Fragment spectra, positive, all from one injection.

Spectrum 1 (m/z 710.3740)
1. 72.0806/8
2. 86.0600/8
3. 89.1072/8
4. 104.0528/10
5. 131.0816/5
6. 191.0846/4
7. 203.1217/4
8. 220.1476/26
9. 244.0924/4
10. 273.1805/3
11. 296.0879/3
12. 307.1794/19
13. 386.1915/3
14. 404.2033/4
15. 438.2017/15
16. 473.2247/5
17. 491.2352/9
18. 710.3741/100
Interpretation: Ion C29H56N7O11S+, likely [M+H]+ of C29H55N7O11S; structure open. Estimated probability 0.75. tR 4.6 min.
Peak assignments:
- 72.0806: C4H10N+
- 86.0600: C4H8NO+
- 89.1072: C4H13N2+
- 104.0528: C4H10NS+
- 131.0816: C5H11N2O2+
- 203.1217: C9H19N2OS+
- 220.1476: C9H22N3OS+
- 438.2017: C16H32N5O7S+
- 710.3741: precursor

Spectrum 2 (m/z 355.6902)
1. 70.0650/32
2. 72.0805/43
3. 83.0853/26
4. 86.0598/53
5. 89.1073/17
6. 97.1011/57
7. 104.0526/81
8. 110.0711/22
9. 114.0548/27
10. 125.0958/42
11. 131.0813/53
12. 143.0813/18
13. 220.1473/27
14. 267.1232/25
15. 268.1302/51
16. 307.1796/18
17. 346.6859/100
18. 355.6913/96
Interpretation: By mass alone: 97.1011 C7H13+, 89.1073 C4H13N2+, 86.0598 C4H8NO+, 83.0853 C6H11+, 72.0805 C4H10N+, 70.0650 C4H8N+. tR 4.6 min.

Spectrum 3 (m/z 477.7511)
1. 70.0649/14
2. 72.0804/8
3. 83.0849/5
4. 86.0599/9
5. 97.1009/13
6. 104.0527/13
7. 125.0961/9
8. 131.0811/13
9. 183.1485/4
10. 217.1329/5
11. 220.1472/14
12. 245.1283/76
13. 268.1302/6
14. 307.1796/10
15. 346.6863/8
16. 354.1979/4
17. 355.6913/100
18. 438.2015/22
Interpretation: By mass alone: 97.1009 C7H13+, 86.0599 C4H8NO+, 72.0804 C4H10N+, 70.0649 C4H8N+. tR 4.6 min.

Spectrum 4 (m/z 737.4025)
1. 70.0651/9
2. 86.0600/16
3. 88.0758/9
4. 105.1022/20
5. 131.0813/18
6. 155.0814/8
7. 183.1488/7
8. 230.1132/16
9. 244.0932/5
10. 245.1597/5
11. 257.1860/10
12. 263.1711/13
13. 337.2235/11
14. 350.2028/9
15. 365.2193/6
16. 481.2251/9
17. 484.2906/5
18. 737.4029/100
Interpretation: By mass alone: 105.1022 C4H13N2O+, 88.0758 C4H10NO+, 86.0600 C4H8NO+, 70.0651 C4H8N+. tR 4.6 min.

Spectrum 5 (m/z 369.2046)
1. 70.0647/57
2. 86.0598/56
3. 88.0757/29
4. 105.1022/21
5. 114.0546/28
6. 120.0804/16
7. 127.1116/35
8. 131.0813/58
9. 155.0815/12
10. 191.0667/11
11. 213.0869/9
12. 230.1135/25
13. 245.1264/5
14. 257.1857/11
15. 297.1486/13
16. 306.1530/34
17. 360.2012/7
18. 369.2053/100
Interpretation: By mass alone: 105.1022 C4H13N2O+, 88.0757 C4H10NO+, 86.0598 C4H8NO+, 70.0647 C4H8N+. tR 4.6 min.

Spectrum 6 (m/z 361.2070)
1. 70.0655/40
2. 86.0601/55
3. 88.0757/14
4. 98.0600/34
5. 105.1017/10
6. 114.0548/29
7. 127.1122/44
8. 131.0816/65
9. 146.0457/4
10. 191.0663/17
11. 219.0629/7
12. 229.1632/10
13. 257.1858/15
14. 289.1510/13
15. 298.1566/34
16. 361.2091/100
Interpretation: Tentative formulas, best first: C15H29N4O6+ 0.10. Mass differences fit C5H8O4 to 229.1632. By mass alone: 105.1017 C4H13N2O+, 88.0757 C4H10NO+, 86.0601 C4H8NO+, 70.0655 C4H8N+. tR 4.7 min.

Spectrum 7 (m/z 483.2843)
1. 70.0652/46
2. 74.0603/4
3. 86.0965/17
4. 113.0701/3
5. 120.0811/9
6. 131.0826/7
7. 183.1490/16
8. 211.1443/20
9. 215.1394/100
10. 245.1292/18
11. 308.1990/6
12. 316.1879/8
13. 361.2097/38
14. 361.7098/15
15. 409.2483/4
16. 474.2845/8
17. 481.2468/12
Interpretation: Tentative formulas, best first: C28H39N2O5+ 0.16. By mass alone: 120.0811 C8H10N+, 86.0965 C5H12N+, 70.0652 C4H8N+. tR 4.7 min.

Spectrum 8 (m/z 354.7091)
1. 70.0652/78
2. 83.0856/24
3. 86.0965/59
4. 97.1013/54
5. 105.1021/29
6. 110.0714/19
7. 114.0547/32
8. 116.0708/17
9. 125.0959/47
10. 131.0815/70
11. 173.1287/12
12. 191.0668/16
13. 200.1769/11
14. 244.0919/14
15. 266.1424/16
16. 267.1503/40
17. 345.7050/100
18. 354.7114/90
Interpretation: By mass alone: 116.0708 C5H10NO2+, 105.1021 C4H13N2O+, 97.1013 C7H13+, 86.0965 C5H12N+, 83.0856 C6H11+, 70.0652 C4H8N+. tR 4.7 min.

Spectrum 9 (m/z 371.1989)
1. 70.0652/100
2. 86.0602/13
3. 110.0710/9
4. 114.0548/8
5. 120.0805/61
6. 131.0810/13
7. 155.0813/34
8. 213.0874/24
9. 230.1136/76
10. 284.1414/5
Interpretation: Tentative formulas, best first: C18H31N2O4S+ 0.21. By mass alone: 86.0602 C4H8NO+, 70.0652 C4H8N+. tR 4.7 min.

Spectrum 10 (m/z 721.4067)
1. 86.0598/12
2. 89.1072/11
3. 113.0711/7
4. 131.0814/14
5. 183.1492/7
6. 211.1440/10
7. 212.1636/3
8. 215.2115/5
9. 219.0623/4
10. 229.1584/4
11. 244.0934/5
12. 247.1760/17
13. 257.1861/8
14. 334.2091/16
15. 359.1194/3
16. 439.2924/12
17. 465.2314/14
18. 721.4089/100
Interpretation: By mass alone: 113.0711 C5H9N2O+, 89.1072 C4H13N2+, 86.0598 C4H8NO+. tR 4.8 min.

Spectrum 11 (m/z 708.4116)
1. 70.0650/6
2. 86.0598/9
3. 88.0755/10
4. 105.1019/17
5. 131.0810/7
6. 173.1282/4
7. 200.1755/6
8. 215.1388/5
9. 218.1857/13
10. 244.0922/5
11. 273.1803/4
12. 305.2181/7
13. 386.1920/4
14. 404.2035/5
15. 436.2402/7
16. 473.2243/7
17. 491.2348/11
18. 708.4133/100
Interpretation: By mass alone: 105.1019 C4H13N2O+, 88.0755 C4H10NO+, 86.0598 C4H8NO+, 70.0650 C4H8N+. tR 4.8 min.

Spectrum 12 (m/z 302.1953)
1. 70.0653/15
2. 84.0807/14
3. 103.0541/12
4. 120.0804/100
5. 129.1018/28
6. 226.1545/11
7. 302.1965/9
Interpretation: By mass alone: 84.0807 C5H10N+, 70.0653 C4H8N+. tR 4.8 min.

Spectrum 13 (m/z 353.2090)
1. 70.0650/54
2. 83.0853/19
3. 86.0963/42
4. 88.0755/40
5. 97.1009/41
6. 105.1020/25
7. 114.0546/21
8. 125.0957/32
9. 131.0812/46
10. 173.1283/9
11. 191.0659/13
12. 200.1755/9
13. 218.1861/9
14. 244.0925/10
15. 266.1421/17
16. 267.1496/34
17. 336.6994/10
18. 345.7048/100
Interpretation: By mass alone: 105.1020 C4H13N2O+, 97.1009 C7H13+, 88.0755 C4H10NO+, 86.0963 C5H12N+, 83.0853 C6H11+, 70.0650 C4H8N+. tR 4.8 min.

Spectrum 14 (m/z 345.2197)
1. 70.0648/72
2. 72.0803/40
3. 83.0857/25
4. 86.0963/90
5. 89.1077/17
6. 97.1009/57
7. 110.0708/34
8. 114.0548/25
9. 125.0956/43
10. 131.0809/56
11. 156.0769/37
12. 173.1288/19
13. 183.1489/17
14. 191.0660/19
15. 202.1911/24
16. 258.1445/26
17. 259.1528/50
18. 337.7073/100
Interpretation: By mass alone: 97.1009 C7H13+, 89.1077 C4H13N2+, 86.0963 C5H12N+, 83.0857 C6H11+, 72.0803 C4H10N+, 70.0648 C4H8N+. tR 4.8 min.

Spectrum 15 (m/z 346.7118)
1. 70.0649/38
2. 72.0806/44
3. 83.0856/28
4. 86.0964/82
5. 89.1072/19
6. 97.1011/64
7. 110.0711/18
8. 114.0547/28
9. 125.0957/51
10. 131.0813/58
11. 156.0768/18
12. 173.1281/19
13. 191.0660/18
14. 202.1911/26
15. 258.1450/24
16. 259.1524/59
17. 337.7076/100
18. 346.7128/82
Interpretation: By mass alone: 97.1011 C7H13+, 89.1072 C4H13N2+, 86.0964 C5H12N+, 83.0856 C6H11+, 72.0806 C4H10N+, 70.0649 C4H8N+. tR 4.8 min.

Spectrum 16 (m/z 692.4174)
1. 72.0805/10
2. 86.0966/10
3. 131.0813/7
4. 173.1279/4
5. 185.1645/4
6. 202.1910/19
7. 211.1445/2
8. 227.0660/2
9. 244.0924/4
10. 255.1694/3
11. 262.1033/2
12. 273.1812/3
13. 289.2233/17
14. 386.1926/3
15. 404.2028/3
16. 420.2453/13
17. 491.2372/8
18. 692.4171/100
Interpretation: By mass alone: 86.0966 C5H12N+, 72.0805 C4H10N+. tR 4.8 min.

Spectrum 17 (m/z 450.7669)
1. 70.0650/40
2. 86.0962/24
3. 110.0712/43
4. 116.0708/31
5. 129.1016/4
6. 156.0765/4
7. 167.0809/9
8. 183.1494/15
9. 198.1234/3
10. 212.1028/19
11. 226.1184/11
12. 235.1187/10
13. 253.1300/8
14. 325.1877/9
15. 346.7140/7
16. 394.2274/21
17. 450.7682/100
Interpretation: By mass alone: 116.0708 C5H10NO2+, 86.0962 C5H12N+, 70.0650 C4H8N+. tR 4.8 min.

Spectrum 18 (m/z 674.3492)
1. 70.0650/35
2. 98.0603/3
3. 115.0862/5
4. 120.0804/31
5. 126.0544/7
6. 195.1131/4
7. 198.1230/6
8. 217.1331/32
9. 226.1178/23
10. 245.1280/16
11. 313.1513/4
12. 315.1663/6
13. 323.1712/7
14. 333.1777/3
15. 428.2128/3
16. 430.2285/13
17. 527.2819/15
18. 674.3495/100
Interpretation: [M+H]+ of C32H47N7O9; probably CC(C)C(NC(=O)C(CO)NC(=O)C(CCC(N)=O)NC(=O)C1CCCN1C(=O)C1CCCN1C(=O)C(N)Cc1ccccc1)C(=O)O or a near isomer. Likely class: Polypeptides. Estimated probability 0.76. tR 4.9 min.
Peak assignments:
- 70.0650: C4H8N+
- 98.0603: C5H8NO+
- 115.0862: C5H11N2O+
- 120.0804: C8H10N+
- 126.0544: C6H8NO2+
- 195.1131: C10H15N2O2+
- 198.1230: C9H16N3O2+
- 217.1331: C13H17N2O+
- 226.1178: C10H16N3O3+
- 245.1280: C14H17N2O2+
- 674.3495: precursor
Possible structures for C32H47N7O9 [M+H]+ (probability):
- 76% CC(C)C(NC(=O)C(CO)NC(=O)C(CCC(N)=O)NC(=O)C1CCCN1C(=O)C1CCCN1C(=O)C(N)Cc1ccccc1)C(=O)O
- 24% not listed

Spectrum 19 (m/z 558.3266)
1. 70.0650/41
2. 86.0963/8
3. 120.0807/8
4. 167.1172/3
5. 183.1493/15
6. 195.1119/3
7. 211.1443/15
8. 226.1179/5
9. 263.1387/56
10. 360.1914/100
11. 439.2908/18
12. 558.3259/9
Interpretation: [M+H]+ of C29H43N5O6; probably CC(C)C(N)C(=O)NC(C(=O)N1CCCC1C(=O)N1CCCC1C(=O)NC(Cc1ccccc1)C(=O)O)C(C)C or a near isomer. Likely class: Polypeptides. Estimated probability 0.75. tR 4.9 min.
Peak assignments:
- 70.0650: C4H8N+
- 86.0963: C5H12N+
- 120.0807: C8H10N+
- 226.1179: C10H16N3O3+
- 263.1387: C14H19N2O3+
- 360.1914: C19H26N3O4+
- 558.3259: precursor
Possible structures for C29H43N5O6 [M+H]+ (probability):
- 75% CC(C)C(N)C(=O)NC(C(=O)N1CCCC1C(=O)N1CCCC1C(=O)NC(Cc1ccccc1)C(=O)O)C(C)C
- 25% not listed

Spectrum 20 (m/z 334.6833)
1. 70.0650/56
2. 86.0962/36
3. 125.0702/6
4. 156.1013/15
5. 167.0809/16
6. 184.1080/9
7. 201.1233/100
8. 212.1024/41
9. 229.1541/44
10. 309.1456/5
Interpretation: By mass alone: 86.0962 C5H12N+, 70.0650 C4H8N+. tR 4.9 min.

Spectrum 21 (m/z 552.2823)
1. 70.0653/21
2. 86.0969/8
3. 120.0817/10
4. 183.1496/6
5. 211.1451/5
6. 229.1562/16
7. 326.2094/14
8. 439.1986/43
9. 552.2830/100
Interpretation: Ion C27H39N5NaO6+, likely [M+Na]+ of C27H39N5O6; structure open. This ion alone may not settle the call. Estimated probability 0.78. tR 5.0 min.
Peak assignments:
- 70.0653: C4H8N+
- 86.0969: C5H12N+
- 120.0817: C8H10N+
- 552.2830: precursor

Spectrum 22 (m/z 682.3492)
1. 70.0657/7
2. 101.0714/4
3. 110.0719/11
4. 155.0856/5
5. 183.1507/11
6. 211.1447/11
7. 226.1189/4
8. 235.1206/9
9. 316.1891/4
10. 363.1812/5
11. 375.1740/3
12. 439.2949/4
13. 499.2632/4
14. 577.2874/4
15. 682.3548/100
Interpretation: By mass alone: 155.0856 C12H11+, 101.0714 C4H9N2O+, 70.0657 C4H8N+. tR 5.1 min.

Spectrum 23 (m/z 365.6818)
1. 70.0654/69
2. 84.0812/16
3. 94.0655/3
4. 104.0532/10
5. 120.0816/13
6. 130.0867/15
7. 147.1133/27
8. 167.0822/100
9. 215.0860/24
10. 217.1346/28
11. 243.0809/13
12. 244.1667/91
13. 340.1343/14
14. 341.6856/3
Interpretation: By mass alone: 84.0812 C5H10N+, 70.0654 C4H8N+. tR 5.1 min.

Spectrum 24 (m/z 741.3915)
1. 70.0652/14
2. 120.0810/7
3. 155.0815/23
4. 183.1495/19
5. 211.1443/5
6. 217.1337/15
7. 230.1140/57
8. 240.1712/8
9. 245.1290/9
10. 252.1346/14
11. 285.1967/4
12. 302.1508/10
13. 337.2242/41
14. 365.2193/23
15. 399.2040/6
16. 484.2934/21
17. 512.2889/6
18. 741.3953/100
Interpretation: Ion C36H53N8O9+, likely [M+H]+ of C36H52N8O9; structure open. Estimated probability 0.87. tR 5.1 min.
Peak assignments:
- 70.0652: C4H8N+
- 120.0810: C8H10N+
- 155.0815: C7H11N2O2+
- 217.1337: C13H17N2O+
- 240.1712: C12H22N3O2+
- 252.1346: C12H18N3O3+
- 741.3953: precursor
Possible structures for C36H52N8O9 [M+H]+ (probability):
- 47% CCC(C)C(NC(=O)C1CCCN1C(=O)CNC(=O)C1CCCN1C(=O)C(N)Cc1ccccc1)C(=O)N1CCCC1C(=O)NC(CC(N)=O)C(=O)O
- 53% not listed

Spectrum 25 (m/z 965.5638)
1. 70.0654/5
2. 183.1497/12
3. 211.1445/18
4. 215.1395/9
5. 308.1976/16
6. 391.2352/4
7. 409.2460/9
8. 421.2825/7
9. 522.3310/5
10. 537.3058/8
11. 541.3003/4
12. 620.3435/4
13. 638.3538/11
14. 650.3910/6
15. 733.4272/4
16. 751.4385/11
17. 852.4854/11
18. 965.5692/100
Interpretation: Tentatively CCC(C)C(N)C(=O)N1CCCC1C(=O)N1CCCC1C(=O)NC(CC(C)C)C(=O)NC(C(=O)NC(CCC(N)=O)C(=O)NC(C(=O)N1CCCC1C(=O)NC(C(=O)O)C(C)C)C(C)O)C(C)O or a related isomer (C45H76N10O13, [M+H]+). Likely class: Polypeptides. Estimated probability 0.51. tR 5.1 min.
Peak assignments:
- 70.0654: C4H8N+
- 215.1395: C10H19N2O3+
- 965.5692: precursor
Possible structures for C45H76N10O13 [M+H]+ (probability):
- 51% CCC(C)C(N)C(=O)N1CCCC1C(=O)N1CCCC1C(=O)NC(CC(C)C)C(=O)NC(C(=O)NC(CCC(N)=O)C(=O)NC(C(=O)N1CCCC1C(=O)NC(C(=O)O)C(C)C)C(C)O)C(C)O
- 49% not listed

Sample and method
Species: Burkholderia multivorans
Instrument: impact II
This injection: treatment: untreated control; medium: LB; extract: solid-phase extraction; time: 48 h; strain: CF2
Title: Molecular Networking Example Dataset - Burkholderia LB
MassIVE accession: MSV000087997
